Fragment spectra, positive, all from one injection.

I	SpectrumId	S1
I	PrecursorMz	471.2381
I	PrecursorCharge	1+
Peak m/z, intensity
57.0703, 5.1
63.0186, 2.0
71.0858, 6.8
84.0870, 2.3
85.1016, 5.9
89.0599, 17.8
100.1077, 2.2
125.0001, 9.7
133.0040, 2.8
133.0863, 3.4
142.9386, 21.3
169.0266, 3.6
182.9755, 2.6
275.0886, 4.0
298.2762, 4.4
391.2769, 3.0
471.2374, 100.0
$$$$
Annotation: Fragments with one fitting formula: 133.0863 C6H13O3+, 89.0599 C4H9O2+, 85.1016 C6H13+, 71.0858 C5H11+, 57.0703 C4H9+. Observed at 7.3 min.

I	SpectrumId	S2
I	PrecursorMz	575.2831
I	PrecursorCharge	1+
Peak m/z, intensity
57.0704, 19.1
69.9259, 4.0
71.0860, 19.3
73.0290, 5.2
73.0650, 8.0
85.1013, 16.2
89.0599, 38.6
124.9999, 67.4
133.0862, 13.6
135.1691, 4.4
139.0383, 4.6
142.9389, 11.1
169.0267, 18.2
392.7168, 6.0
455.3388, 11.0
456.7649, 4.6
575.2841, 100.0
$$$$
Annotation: Candidate ion formulas, none certain: C29H44NaO10+ (score 0.63, explains 70%). If right, neutral C29H44O10, [M+Na]+. Assuming C29H44NaO10+: peaks explained: 169.0267 C9H6NaO2+, 139.0383 C7H7O3+, 133.0862 C6H13O3+, 89.0599 C4H9O2+, 85.1013 C6H13+, 73.0650 C4H9O+, 73.0290 C3H5O2+, 71.0860 C5H11+, 57.0704 C4H9+. Observed at 6.6 min.

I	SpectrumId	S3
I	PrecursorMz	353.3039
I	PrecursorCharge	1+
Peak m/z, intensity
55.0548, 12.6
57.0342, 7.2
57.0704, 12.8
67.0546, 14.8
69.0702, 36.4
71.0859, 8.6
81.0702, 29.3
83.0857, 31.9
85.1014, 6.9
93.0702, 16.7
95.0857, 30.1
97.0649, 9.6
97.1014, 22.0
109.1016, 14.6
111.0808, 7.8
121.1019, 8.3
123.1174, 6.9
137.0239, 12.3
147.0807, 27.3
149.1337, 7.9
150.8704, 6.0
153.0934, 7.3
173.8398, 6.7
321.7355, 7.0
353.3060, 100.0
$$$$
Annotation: Likely the lipid MG 19:1 (C22H42O4, [M+H-H2O]+). Observed at 7.0 min.
Annotated peaks: 55.0548 C4H7+ | 57.0342 C3H5O+ | 57.0704 C4H9+ | 67.0546 C5H7+ | 69.0702 C5H9+ | 71.0859 C5H11+ | 81.0702 C6H9+ | 83.0857 C6H11+ | 85.1014 C6H13+ | 93.0702 C7H9+ | 95.0857 C7H11+ | 97.0649 C6H9O+ | 97.1014 C7H13+ | 109.1016 C8H13+ | 111.0808 C7H11O+ | 121.1019 C9H13+ | 123.1174 C9H15+ | 147.0807 C10H11O+ | 353.3060 C22H41O3+ precursor

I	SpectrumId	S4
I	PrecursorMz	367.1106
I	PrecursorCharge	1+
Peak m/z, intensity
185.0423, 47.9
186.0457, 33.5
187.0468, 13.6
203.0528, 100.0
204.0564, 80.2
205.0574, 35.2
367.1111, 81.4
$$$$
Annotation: Candidate ion formulas, none certain: C20H19N2O3S+ (score 0.13, explains 77%). Observed at 7.0 min.

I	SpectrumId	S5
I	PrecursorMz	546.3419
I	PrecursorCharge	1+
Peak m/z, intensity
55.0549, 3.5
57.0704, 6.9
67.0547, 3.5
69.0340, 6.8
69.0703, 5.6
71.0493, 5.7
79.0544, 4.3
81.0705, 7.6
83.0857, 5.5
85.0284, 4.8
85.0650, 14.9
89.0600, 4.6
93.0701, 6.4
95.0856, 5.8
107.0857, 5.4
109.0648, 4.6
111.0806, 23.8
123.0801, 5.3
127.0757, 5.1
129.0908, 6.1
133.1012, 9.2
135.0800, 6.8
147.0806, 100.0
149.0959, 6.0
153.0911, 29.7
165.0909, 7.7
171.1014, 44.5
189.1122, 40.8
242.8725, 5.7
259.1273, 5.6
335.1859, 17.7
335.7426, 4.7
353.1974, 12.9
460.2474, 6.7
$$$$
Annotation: Tentative composition C31H48NO7+. Observed at 6.9 min.
Annotated peaks: 57.0704 C4H9+ | 69.0340 C4H5O+ | 69.0703 C5H9+ | 71.0493 C4H7O+ | 79.0544 C6H7+ | 81.0705 C6H9+ | 83.0857 C6H11+ | 85.0284 C4H5O2+ | 85.0650 C5H9O+ | 93.0701 C7H9+ | 95.0856 C7H11+ | 107.0857 C8H11+ | 109.0648 C7H9O+ | 111.0806 C7H11O+ | 123.0801 C8H11O+ | 127.0757 C7H11O2+ | 129.0908 C7H13O2+ | 133.1012 C10H13+ | 135.0800 C9H11O+ | 147.0806 C10H11O+ | 149.0959 C10H13O+ | 153.0911 C9H13O2+ | 165.0909 C10H13O2+ | 171.1014 C9H15O3+ | 189.1122 C9H17O4+ | 335.1859 C19H27O5+ | 353.1974 C19H29O6+

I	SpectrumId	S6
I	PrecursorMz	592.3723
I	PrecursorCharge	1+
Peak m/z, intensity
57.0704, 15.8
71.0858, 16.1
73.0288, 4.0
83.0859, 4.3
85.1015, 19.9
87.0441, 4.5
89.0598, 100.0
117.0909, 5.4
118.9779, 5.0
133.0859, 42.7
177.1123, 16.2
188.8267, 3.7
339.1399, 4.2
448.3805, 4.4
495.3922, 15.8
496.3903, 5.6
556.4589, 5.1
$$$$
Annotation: Tentatively CCCCCCCCCCCCOCCOCCOCCOCCOCCOCCOCCOS(=O)(=O)O or a related isomer (C26H54O11S, [M+NH4]+). Class: Organic sulfuric acids and derivatives. Observed at 6.6 min.
Annotated peaks: 57.0704 C4H9+ | 71.0858 C5H11+ | 73.0288 C3H5O2+ | 83.0859 C6H11+ | 85.1015 C6H13+ | 87.0441 C4H7O2+ | 89.0598 C4H9O2+ | 117.0909 C6H13O2+ | 133.0859 C6H13O3+ | 177.1123 C8H17O4+
Ranked candidates for C26H54O11S [M+NH4]+: 0.62 CCCCCCCCCCCCOCCOCCOCCOCCOCCOCCOCCOS(=O)(=O)O | 0.38 something else

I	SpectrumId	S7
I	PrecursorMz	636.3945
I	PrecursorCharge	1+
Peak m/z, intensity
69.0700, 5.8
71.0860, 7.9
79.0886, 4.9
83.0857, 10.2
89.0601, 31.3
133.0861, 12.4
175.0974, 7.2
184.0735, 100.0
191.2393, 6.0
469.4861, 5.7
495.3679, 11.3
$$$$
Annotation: Fragments with one fitting formula: 133.0861 C6H13O3+, 89.0601 C4H9O2+, 83.0857 C6H11+, 71.0860 C5H11+, 69.0700 C5H9+. Observed at 6.7 min.

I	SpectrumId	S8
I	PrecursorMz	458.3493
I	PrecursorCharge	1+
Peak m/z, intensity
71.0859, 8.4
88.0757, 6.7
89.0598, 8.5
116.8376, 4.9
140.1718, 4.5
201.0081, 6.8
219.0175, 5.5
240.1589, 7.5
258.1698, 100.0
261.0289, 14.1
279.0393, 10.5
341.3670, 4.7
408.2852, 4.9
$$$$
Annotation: Fragments with one fitting formula: 89.0598 C4H9O2+, 88.0757 C4H10NO+, 71.0859 C5H11+. Candidate ion formulas, none certain: C25H48NO6+ (score 0.27, explains 51%). Observed at 6.7 min.

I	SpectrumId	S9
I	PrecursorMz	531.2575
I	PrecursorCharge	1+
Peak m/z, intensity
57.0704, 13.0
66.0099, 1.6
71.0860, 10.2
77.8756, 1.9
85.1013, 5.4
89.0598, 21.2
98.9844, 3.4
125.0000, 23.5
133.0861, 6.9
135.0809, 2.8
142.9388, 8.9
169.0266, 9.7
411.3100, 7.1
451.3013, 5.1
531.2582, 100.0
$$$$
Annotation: Losses from the precursor: SO3 to 451.3013. Fragments with one fitting formula: 135.0809 C9H11O+, 133.0861 C6H13O3+, 89.0598 C4H9O2+, 85.1013 C6H13+, 71.0860 C5H11+, 57.0704 C4H9+. Observed at 6.5 min.

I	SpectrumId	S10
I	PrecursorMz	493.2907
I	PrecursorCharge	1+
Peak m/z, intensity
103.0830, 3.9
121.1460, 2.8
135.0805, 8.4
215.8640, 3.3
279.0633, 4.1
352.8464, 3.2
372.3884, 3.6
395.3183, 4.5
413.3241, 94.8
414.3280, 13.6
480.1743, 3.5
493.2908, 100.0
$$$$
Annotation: Losses from the precursor: HPO3 to 413.3241. Fragments with one fitting formula: 135.0805 C9H11O+. Observed at 6.9 min.

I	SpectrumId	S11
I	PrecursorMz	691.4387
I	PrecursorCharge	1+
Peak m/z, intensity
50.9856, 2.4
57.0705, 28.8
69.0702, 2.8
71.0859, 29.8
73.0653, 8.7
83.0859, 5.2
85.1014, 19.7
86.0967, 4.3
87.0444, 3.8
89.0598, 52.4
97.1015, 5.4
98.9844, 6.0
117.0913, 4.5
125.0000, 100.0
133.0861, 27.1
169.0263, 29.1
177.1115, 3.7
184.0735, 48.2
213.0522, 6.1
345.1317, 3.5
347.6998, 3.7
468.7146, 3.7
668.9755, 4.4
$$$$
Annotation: Fragments with one fitting formula: 133.0861 C6H13O3+, 97.1015 C7H13+, 89.0598 C4H9O2+, 85.1014 C6H13+, 83.0859 C6H11+, 73.0653 C4H9O+, 71.0859 C5H11+, 57.0705 C4H9+. Candidate ion formulas, none certain: C37H64NaO10+ (score 0.18, explains 87%). Observed at 7.1 min.

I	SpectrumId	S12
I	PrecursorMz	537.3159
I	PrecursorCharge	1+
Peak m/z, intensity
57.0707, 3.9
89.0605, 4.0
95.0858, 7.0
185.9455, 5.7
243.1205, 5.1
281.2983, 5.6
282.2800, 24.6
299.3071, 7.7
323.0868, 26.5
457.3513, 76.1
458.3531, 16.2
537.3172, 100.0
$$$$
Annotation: Ion C24H51NaO9P+, likely [M+Na]+ of C24H51O9P; structure open. Observed at 7.0 min.
Annotated peaks: 57.0707 C4H9+ | 89.0605 C4H9O2+ | 95.0858 C7H11+ | 243.1205 C10H20NaO5+ | 323.0868 C10H21NaO8P+ | 457.3513 C24H50NaO6+ | 537.3172 C24H51NaO9P+ precursor
Ranked candidates for C24H51O9P [M+Na]+: 0.19 CCCCCCCCCCCCCCOCCOCCOCCOCCOCCOP(=O)(O)O (in silico) | 0.81 something else

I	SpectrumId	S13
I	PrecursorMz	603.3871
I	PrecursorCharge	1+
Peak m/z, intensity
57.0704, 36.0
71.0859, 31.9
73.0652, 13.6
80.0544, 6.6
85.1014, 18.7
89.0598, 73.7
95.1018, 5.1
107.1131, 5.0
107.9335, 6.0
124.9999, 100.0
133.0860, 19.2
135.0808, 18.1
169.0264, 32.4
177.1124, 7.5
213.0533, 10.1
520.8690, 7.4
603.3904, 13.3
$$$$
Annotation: Ion C28H60O11P+, likely [M+H]+ of C28H59O11P; structure open. Class: Organic phosphoric acids and derivatives. Observed at 7.0 min.
Annotated peaks: 57.0704 C4H9+ | 71.0859 C5H11+ | 73.0652 C4H9O+ | 85.1014 C6H13+ | 89.0598 C4H9O2+ | 124.9999 C2H6O4P+ | 133.0860 C6H13O3+ | 135.0808 C9H11O+ | 169.0264 C4H10O5P+ | 177.1124 C8H17O4+ | 213.0533 C6H14O6P+ | 603.3904 C28H60O11P+ precursor
Ranked candidates for C28H59O11P [M+H]+: 0.13 CCCCCCCCCCCCCCOCCOCCOCCOCCOCCOCCOCCOP(=O)(O)O (in silico) | 0.87 something else

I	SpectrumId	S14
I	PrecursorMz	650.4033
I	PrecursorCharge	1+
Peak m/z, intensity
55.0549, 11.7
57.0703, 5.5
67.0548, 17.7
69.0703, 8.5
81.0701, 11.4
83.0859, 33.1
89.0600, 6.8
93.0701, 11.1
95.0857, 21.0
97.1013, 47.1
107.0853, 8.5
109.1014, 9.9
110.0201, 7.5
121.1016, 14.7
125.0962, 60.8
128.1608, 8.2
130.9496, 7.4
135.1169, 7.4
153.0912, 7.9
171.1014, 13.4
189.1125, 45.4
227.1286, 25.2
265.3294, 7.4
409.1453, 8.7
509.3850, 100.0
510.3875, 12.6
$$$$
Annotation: Tentative composition C32H61NO10P+. Class: Glycerophospholipids. Observed at 7.0 min.
Annotated peaks: 55.0549 C4H7+ | 57.0703 C4H9+ | 67.0548 C5H7+ | 69.0703 C5H9+ | 81.0701 C6H9+ | 83.0859 C6H11+ | 89.0600 C4H9O2+ | 93.0701 C7H9+ | 95.0857 C7H11+ | 97.1013 C7H13+ | 107.0853 C8H11+ | 109.1014 C8H13+ | 121.1016 C9H13+ | 125.0962 C8H13O+ | 135.1169 C10H15+ | 153.0912 C9H13O2+ | 171.1014 C9H15O3+ | 189.1125 C9H17O4+ | 227.1286 C12H19O4+ | 509.3850 C30H53O6+

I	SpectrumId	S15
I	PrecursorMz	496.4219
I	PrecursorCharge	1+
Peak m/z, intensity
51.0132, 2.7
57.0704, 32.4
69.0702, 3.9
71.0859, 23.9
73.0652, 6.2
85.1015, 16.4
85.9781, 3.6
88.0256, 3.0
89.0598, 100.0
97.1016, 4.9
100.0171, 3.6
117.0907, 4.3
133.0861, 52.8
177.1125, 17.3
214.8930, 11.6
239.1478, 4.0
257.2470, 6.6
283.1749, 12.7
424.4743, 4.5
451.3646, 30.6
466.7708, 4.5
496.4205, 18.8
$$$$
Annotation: Tentatively 3,6,9,12,15,18-Hexaoxadotriacontan-1-ol, CCCCCCCCCCCCCCOCCOCCOCCOCCOCCOCCO or a related isomer (C26H54O7, [M+NH4]+). Class: Organooxygen compounds. Observed at 6.5 min.
Annotated peaks: 57.0704 C4H9+ | 71.0859 C5H11+ | 73.0652 C4H9O+ | 85.1015 C6H13+ | 97.1016 C7H13+ | 117.0907 C6H13O2+ | 257.2470 C16H33O2+ | 283.1749 C12H27O7+ | 451.3646 C24H51O7+ | 496.4205 C26H58NO7+ precursor
Ranked candidates for C26H54O7 [M+NH4]+: 0.34 3,6,9,12,15,18-Hexaoxadotriacontan-1-ol, CCCCCCCCCCCCCCOCCOCCOCCOCCOCCOCCO | 0.66 something else

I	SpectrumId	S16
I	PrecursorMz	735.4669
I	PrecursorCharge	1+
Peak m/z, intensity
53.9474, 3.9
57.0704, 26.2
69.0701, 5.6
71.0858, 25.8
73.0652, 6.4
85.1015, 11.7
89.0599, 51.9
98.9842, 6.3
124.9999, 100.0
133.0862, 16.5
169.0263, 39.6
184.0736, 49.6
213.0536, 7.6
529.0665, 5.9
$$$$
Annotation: Fragments with one fitting formula: 133.0862 C6H13O3+, 89.0599 C4H9O2+, 85.1015 C6H13+, 73.0652 C4H9O+, 71.0858 C5H11+, 69.0701 C5H9+, 57.0704 C4H9+. Candidate ion formulas, none certain: C34H72O14P+ (score 0.19, explains 89%). Observed at 7.1 min.

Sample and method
MS platform: Q Exactive
Preparation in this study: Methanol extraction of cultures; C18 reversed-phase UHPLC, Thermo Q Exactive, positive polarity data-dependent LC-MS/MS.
Run type: medium control
Data set: Cheese culture extracts 20190516
